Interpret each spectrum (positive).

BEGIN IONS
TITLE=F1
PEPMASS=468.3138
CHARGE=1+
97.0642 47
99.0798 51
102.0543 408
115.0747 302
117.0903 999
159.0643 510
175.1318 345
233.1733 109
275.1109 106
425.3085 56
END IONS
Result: Best ion formula, uncertain: C22H46NO9+. Estimated probability 0.56. Observed at 417 s.

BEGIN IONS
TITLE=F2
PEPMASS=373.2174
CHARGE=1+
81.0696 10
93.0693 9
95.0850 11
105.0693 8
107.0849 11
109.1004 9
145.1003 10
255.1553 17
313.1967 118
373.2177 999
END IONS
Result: Precursor loses C2H4O2 to 313.1967. Best ion formula, uncertain: C17H34NaO7+. Another ion of the same compound would help confirm this. Estimated probability 0.73. Observed at 415 s.

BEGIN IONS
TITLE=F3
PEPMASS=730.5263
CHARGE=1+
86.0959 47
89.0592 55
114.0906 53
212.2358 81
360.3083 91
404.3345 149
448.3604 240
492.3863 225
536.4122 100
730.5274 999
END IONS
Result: Best ion formula, uncertain: C36H76NO13+. Estimated probability 0.55. Observed at 415 s.

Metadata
Source given for the study: environmental samples
Instrument: Q Exactive
Preparation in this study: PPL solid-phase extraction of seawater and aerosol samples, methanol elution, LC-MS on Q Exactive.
Sample: extract: PPL solid-phase extraction, methanol elution; time: bloom 2B
Dataset: IIN - MART2018 Sea Spray Aerosol
Repository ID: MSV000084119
